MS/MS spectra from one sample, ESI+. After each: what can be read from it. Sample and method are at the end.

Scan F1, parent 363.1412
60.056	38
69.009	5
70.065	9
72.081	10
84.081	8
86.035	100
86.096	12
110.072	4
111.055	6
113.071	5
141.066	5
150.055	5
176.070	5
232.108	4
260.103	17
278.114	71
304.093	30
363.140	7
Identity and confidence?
Candidate ion formulas, none certain: C15H19N6O5+ (score 0.44, explains 97%). Fragments with one fitting formula: 111.055 C5H7N2O+, 86.096 C5H12N+, 84.081 C5H10N+, 72.081 C4H10N+, 70.065 C4H8N+, 69.009 C2HN2O+. RT 76 s.

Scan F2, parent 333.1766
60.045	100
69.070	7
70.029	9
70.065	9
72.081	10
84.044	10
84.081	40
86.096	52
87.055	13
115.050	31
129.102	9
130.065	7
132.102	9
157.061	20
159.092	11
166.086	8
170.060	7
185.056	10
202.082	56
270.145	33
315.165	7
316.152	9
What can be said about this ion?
Tentatively Ser-Asn-Ile, CCC(C)C(NC(=O)C(CC(N)=O)NC(=O)C(N)CO)C(=O)O or a related isomer (C13H24N4O6, [M+H]+). RT 46 s.
Annotated peaks: m/z 60.045 C2H6NO+; m/z 69.070 C5H9+; m/z 70.029 C3H4NO+; m/z 70.065 C4H8N+; m/z 72.081 C4H10N+; m/z 84.044 C4H6NO+; m/z 84.081 C5H10N+; m/z 86.096 C5H12N+; m/z 87.055 C3H7N2O+; m/z 115.050 C4H7N2O2+; m/z 129.102 C6H13N2O+; m/z 130.065 C9H8N+; m/z 132.102 C6H14NO2+; m/z 157.061 C6H9N2O3+; m/z 159.092 C10H11N2+; m/z 166.086 C9H12NO2+; m/z 170.060 C11H8NO+; m/z 185.056 C7H9N2O4+; m/z 202.082 C7H12N3O4+; m/z 270.145 C12H20N3O4+ (CH5NO2 lost); m/z 315.165 C13H23N4O5+ (H2O lost)
Structure candidates for C13H24N4O6 [M+H]+, most likely first: Ser-Asn-Ile, CCC(C)C(NC(=O)C(CC(N)=O)NC(=O)C(N)CO)C(=O)O 0.17; Ser-Asn-Leu, CC(C)CC(NC(=O)C(CC(N)=O)NC(=O)C(N)CO)C(=O)O 0.04; something else 0.79

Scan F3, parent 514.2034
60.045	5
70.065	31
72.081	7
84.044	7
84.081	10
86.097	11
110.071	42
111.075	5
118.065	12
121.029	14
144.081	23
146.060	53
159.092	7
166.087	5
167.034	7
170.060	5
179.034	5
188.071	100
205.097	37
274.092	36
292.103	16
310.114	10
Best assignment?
Tentative composition C22H32N3O11+. RT 69 s.
Annotated peaks: m/z 60.045 C2H6NO+; m/z 70.065 C4H8N+; m/z 72.081 C4H10N+; m/z 84.044 C4H6NO+; m/z 84.081 C5H10N+; m/z 86.097 C5H12N+; m/z 110.071 C5H8N3+; m/z 118.065 C8H8N+; m/z 121.029 C7H5O2+; m/z 144.081 C10H10N+; m/z 146.060 C9H8NO+; m/z 159.092 C10H11N2+; m/z 166.087 C9H12NO2+; m/z 167.034 C8H7O4+; m/z 170.060 C11H8NO+; m/z 179.034 C9H7O4+; m/z 188.071 C11H10NO2+; m/z 205.097 C11H13N2O2+; m/z 274.092 C11H16NO7+; m/z 292.103 C11H18NO8+; m/z 310.114 C11H20NO9+

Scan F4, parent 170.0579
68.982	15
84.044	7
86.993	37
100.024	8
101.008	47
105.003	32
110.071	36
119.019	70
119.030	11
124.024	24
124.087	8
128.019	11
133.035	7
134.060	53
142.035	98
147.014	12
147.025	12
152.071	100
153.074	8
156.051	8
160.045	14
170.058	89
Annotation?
Fragments with one fitting formula: 110.071 C5H8N3+, 84.044 C4H6NO+. Possible markers: 110.071 (histidine immonium). RT 19 s.

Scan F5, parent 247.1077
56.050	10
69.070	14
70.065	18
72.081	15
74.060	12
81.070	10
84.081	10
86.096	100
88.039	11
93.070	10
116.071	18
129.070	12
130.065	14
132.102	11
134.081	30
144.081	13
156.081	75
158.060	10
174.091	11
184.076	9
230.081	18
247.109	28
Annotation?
The ion is C13H15N2O3+. RT 121 s.
Annotated peaks: m/z 56.050 C3H6N+; m/z 69.070 C5H9+; m/z 70.065 C4H8N+; m/z 72.081 C4H10N+; m/z 74.060 C3H8NO+; m/z 81.070 C6H9+; m/z 84.081 C5H10N+; m/z 88.039 C3H6NO2+; m/z 93.070 C7H9+; m/z 116.071 C5H10NO2+; m/z 129.070 C10H9+; m/z 130.065 C9H8N+; m/z 144.081 C10H10N+; m/z 156.081 C11H10N+ (C2H5NO3 lost); m/z 158.060 C10H8NO+ (C3H7NO2 lost); m/z 174.091 C11H12NO+ (C2H3NO2 lost); m/z 184.076 C12H10NO+ (CH5NO2 lost); m/z 230.081 C13H12NO3+ (NH3 lost); m/z 247.109 C13H15N2O3+ (precursor)

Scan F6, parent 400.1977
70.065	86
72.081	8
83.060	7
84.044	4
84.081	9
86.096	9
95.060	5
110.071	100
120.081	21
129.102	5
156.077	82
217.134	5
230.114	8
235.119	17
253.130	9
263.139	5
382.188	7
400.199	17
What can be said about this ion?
Tentatively NC(Cc1cnc[nH]1)C(=O)N1CCCC1C(=O)NC(Cc1ccccc1)C(=O)O or a related isomer (C20H25N5O4, [M+H]+). RT 133 s.
Annotated peaks: m/z 70.065 C4H8N+; m/z 72.081 C4H10N+; m/z 83.060 C4H7N2+; m/z 84.044 C4H6NO+; m/z 84.081 C5H10N+; m/z 86.096 C5H12N+; m/z 95.060 C5H7N2+; m/z 110.071 C5H8N3+; m/z 120.081 C8H10N+; m/z 129.102 C6H13N2O+; m/z 156.077 C6H10N3O2+; m/z 217.134 C13H17N2O+; m/z 230.114 C9H16N3O4+; m/z 235.119 C11H15N4O2+; m/z 253.130 C11H17N4O3+; m/z 263.139 C14H19N2O3+; m/z 382.188 C20H24N5O3+ (H2O lost); m/z 400.199 C20H26N5O4+ (precursor)
Structure candidates for C20H25N5O4 [M+H]+, most likely first: NC(Cc1cnc[nH]1)C(=O)N1CCCC1C(=O)NC(Cc1ccccc1)C(=O)O 0.38; O=C(O)C(Cc1ccccc1)NC(=O)C(Cc1cnc[nH]1)NC(=O)C1CCCN1 0.06; O=C(O)C(Cc1cnc[nH]1)NC(=O)C(Cc1ccccc1)NC(=O)C1CCCN1 0.04; something else 0.52

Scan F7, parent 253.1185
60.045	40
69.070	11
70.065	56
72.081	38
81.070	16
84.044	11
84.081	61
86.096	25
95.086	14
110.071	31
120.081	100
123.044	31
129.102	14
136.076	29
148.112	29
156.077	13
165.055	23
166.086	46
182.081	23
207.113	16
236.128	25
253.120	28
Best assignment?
Tentatively Ser-phe, NC(CO)C(=O)NC(Cc1ccccc1)C(=O)O or a related isomer (C12H16N2O4, [M+H]+). RT 66 s.
Annotated peaks: m/z 60.045 C2H6NO+; m/z 69.070 C5H9+; m/z 70.065 C4H8N+; m/z 72.081 C4H10N+; m/z 81.070 C6H9+; m/z 84.044 C4H6NO+; m/z 84.081 C5H10N+; m/z 86.096 C5H12N+; m/z 95.086 C7H11+; m/z 120.081 C8H10N+; m/z 123.044 C7H7O2+; m/z 129.102 C6H13N2O+; m/z 136.076 C8H10NO+; m/z 148.112 C10H14N+; m/z 165.055 C9H9O3+ (C3H8N2O lost); m/z 166.086 C9H12NO2+ (C3H5NO2 lost); m/z 182.081 C9H12NO3+ (C3H5NO lost); m/z 207.113 C11H15N2O2+ (CH2O2 lost); m/z 253.120 C12H17N2O4+ (precursor)
Structure candidates for C12H16N2O4 [M+H]+, most likely first: Ser-phe, NC(CO)C(=O)NC(Cc1ccccc1)C(=O)O 0.60; something else 0.40

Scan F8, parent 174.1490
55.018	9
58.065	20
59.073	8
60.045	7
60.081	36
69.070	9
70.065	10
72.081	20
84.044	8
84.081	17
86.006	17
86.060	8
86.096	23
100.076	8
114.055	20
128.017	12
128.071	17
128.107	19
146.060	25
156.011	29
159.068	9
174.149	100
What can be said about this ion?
Tentative composition C9H20NO2+. Another ion of the same compound would help confirm this. RT 64 s.
Annotated peaks: m/z 55.018 C3H3O+; m/z 69.070 C5H9+; m/z 174.149 C9H20NO2+ (precursor)

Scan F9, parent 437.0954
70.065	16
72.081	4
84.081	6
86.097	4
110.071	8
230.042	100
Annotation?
Tentative composition C20H18N2NaO8+. Another ion of the same compound would help confirm this. RT 131 s.
Annotated peaks: m/z 70.065 C4H8N+; m/z 72.081 C4H10N+; m/z 84.081 C5H10N+; m/z 230.042 C10H9NNaO4+

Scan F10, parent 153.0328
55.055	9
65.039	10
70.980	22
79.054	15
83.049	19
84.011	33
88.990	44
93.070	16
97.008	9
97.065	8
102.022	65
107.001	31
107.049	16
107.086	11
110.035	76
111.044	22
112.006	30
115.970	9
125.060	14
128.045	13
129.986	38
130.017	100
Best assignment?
Reads as magnesium adduct ion (MgC5H9N2S+). RT 54 s.

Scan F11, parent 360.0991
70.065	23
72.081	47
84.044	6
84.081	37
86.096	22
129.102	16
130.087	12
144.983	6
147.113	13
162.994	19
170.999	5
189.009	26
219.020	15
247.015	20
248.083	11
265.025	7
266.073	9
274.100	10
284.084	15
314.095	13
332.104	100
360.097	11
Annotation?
Likely metal adduct ion. RT 20 s.

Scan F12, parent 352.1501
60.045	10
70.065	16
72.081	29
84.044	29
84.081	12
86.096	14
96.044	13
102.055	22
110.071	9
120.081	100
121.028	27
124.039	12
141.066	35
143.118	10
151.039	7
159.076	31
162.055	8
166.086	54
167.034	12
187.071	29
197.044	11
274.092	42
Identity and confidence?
Tentatively Ala-Asp-Phe, CC(N)C(=O)NC(CC(=O)O)C(=O)NC(Cc1ccccc1)C(=O)O or a related isomer (C16H21N3O6, [M+H]+). RT 134 s.
Annotated peaks: m/z 60.045 C2H6NO+; m/z 70.065 C4H8N+; m/z 72.081 C4H10N+; m/z 84.044 C4H6NO+; m/z 84.081 C5H10N+; m/z 86.096 C5H12N+; m/z 96.044 C5H6NO+; m/z 102.055 C4H8NO2+; m/z 110.071 C5H8N3+; m/z 120.081 C8H10N+; m/z 121.028 C7H5O2+; m/z 124.039 C6H6NO2+; m/z 141.066 C6H9N2O2+; m/z 143.118 C7H15N2O+; m/z 151.039 C8H7O3+; m/z 159.076 C6H11N2O3+; m/z 162.055 C9H8NO2+; m/z 166.086 C9H12NO2+; m/z 167.034 C8H7O4+; m/z 187.071 C7H11N2O4+; m/z 197.044 C9H9O5+
Structure candidates for C16H21N3O6 [M+H]+, most likely first: Ala-Asp-Phe, CC(N)C(=O)NC(CC(=O)O)C(=O)NC(Cc1ccccc1)C(=O)O 0.62; something else 0.38

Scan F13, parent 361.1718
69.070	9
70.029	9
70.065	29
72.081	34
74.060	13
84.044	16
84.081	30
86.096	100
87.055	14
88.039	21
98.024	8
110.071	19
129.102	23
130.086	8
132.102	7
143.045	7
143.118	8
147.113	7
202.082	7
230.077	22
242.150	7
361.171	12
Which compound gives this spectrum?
Tentatively Asn-Asp-Ile, CCC(C)C(NC(=O)C(CC(=O)O)NC(=O)C(N)CC(N)=O)C(=O)O or a related isomer (C14H24N4O7, [M+H]+). RT 42 s.
Annotated peaks: m/z 69.070 C5H9+; m/z 70.029 C3H4NO+; m/z 70.065 C4H8N+; m/z 72.081 C4H10N+; m/z 74.060 C3H8NO+; m/z 84.044 C4H6NO+; m/z 84.081 C5H10N+; m/z 86.096 C5H12N+; m/z 87.055 C3H7N2O+; m/z 88.039 C3H6NO2+; m/z 98.024 C4H4NO2+; m/z 110.071 C5H8N3+; m/z 129.102 C6H13N2O+; m/z 130.086 C6H12NO2+; m/z 132.102 C6H14NO2+; m/z 143.045 C5H7N2O3+; m/z 143.118 C7H15N2O+; m/z 147.113 C6H15N2O2+; m/z 202.082 C7H12N3O4+; m/z 230.077 C8H12N3O5+; m/z 242.150 C11H20N3O3+; m/z 361.171 C14H25N4O7+ (precursor)
Structure candidates for C14H24N4O7 [M+H]+, most likely first: Asn-Asp-Ile, CCC(C)C(NC(=O)C(CC(=O)O)NC(=O)C(N)CC(N)=O)C(=O)O 0.23; Asn-Asp-Leu, CC(C)CC(NC(=O)C(CC(=O)O)NC(=O)C(N)CC(N)=O)C(=O)O 0.06; something else 0.71

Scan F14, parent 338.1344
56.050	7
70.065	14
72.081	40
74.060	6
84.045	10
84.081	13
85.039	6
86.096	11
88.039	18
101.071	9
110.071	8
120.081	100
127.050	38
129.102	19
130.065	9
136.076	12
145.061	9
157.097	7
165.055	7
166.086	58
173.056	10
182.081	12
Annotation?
[M+H]+ of C15H19N3O6; probably Gly-Asp-Phe, NCC(=O)NC(CC(=O)O)C(=O)NC(Cc1ccccc1)C(=O)O or a near isomer. RT 88 s.
Annotated peaks: m/z 56.050 C3H6N+; m/z 70.065 C4H8N+; m/z 72.081 C4H10N+; m/z 74.060 C3H8NO+; m/z 84.045 C4H6NO+; m/z 84.081 C5H10N+; m/z 85.039 C3H5N2O+; m/z 86.096 C5H12N+; m/z 88.039 C3H6NO2+; m/z 101.071 C4H9N2O+; m/z 110.071 C5H8N3+; m/z 120.081 C8H10N+; m/z 127.050 C5H7N2O2+; m/z 129.102 C6H13N2O+; m/z 130.065 C9H8N+; m/z 136.076 C8H10NO+; m/z 145.061 C5H9N2O3+; m/z 157.097 C7H13N2O2+; m/z 165.055 C9H9O3+; m/z 166.086 C9H12NO2+; m/z 173.056 C6H9N2O4+; m/z 182.081 C9H12NO3+
Structure candidates for C15H19N3O6 [M+H]+, most likely first: Gly-Asp-Phe, NCC(=O)NC(CC(=O)O)C(=O)NC(Cc1ccccc1)C(=O)O 0.72; something else 0.28

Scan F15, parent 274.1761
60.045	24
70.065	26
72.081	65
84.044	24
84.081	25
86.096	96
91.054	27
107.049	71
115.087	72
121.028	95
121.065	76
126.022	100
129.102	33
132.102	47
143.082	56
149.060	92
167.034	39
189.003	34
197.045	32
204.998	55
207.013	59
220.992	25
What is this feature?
Likely formula C12H23N3O4 ([M+H]+, ion C12H24N3O4+). RT 112 s.
Annotated peaks: m/z 60.045 C2H6NO+; m/z 70.065 C4H8N+; m/z 72.081 C4H10N+; m/z 84.044 C4H6NO+; m/z 84.081 C5H10N+; m/z 86.096 C5H12N+; m/z 91.054 C7H7+; m/z 107.049 C7H7O+; m/z 115.087 C5H11N2O+; m/z 121.028 C7H5O2+; m/z 121.065 C8H9O+; m/z 129.102 C6H13N2O+; m/z 132.102 C6H14NO2+; m/z 143.082 C6H11N2O2+; m/z 149.060 C9H9O2+

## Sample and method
Species: Mus musculus
MS platform: Q Exactive
Study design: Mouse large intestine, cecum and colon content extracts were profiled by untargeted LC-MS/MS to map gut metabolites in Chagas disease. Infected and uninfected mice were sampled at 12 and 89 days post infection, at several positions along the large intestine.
Material: colon contents
Method: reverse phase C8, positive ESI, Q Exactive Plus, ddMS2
Time: 89 days post infection
Treatment: Trypanosoma cruzi infection
Title: Mice GIMap Large-Intestine Positive
